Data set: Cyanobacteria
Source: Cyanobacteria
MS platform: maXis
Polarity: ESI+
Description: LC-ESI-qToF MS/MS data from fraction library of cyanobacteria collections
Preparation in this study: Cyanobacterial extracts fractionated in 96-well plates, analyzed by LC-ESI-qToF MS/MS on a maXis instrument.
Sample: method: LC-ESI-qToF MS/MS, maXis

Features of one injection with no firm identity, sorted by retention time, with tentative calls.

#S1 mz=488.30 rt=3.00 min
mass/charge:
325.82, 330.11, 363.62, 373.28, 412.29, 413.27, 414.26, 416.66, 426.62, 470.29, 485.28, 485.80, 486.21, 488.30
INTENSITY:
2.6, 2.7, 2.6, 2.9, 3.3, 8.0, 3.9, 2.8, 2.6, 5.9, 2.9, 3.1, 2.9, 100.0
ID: Tentative composition C26H43NNaO6+. This scan alone may not settle the call.

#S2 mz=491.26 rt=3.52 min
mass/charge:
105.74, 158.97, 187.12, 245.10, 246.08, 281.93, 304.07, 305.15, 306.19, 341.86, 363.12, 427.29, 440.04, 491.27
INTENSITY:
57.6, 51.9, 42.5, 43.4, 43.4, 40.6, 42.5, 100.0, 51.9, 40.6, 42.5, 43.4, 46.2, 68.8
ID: Tentative composition C22H44KO9+. Another ion of the same compound would help confirm this.

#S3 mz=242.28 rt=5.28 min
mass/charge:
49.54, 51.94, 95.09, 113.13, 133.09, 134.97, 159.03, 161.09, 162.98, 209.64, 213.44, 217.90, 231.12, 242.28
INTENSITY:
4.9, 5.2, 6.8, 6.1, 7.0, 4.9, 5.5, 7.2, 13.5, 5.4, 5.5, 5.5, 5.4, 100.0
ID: Tentative composition C16H36N+. This scan alone may not settle the call.

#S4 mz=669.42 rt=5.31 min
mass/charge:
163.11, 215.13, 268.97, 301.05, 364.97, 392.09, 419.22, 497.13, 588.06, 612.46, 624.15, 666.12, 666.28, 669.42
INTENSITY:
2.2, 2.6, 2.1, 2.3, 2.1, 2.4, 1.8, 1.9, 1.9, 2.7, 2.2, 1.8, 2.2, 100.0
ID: The ion is C34H62NaO11+. Another ion of the same compound would help confirm this.

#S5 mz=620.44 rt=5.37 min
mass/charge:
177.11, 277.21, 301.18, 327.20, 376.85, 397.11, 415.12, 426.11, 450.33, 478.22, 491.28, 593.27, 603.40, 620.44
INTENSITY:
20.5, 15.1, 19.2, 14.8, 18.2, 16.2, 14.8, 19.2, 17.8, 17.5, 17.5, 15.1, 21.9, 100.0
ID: The ion is C32H62NO10+. This scan alone may not settle the call.

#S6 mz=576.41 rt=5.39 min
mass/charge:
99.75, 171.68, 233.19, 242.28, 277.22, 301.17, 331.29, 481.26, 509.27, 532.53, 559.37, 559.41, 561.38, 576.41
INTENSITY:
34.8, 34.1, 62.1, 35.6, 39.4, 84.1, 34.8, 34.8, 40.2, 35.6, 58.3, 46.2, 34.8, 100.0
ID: The ion is C30H58NO9+. This scan alone may not settle the call.

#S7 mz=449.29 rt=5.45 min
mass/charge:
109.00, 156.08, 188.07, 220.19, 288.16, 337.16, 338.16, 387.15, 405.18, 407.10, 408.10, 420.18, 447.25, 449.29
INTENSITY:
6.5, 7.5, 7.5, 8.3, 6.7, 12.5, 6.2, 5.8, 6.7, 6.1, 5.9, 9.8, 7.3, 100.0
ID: The ion is C24H42NaO6+. Another ion of the same compound would help confirm this.

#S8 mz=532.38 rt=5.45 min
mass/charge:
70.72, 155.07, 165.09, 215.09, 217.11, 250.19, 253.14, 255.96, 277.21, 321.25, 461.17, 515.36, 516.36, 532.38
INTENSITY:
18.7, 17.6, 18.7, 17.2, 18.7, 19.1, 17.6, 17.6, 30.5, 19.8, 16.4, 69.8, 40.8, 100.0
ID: The ion is C28H54NO8+. This scan alone may not settle the call.
